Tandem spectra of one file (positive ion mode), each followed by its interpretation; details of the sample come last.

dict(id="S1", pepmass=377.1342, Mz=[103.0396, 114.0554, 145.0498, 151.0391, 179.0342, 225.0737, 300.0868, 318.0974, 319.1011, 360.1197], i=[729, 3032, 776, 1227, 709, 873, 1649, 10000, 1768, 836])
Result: Fragments with one fitting formula: 114.0554 C5H8NO2+, 103.0396 C4H7O3+. Formula candidates: C18H21N2O7+ 0.49. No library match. Elutes at 2.0 min.

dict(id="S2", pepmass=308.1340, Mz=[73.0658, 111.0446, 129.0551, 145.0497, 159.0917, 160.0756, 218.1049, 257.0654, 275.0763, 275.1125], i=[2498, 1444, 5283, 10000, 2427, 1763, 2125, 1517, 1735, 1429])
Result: Likely formula C12H18O8 ([M+NH4]+, ion C12H22NO8+). Elutes at 2.0 min.

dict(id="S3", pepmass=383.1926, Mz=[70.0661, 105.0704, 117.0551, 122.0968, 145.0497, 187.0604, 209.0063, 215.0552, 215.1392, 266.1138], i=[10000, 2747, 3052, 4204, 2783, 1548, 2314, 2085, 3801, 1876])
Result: Fragments with one fitting formula: 122.0968 C8H12N+, 117.0551 C5H9O3+, 105.0704 C8H9+. No confident formula. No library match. Elutes at 2.0 min.

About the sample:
Sample origin: Fusarium fujikuroi
Acquired on: Q Exactive
Run details: material: culture extract; medium: high-nitrogen ICI medium (60 mM NH4NO3); treatment: conditioned medium of R. solanacearum GMI1000 (ralsolamycin producer)
Data set: Fusarium
MassIVE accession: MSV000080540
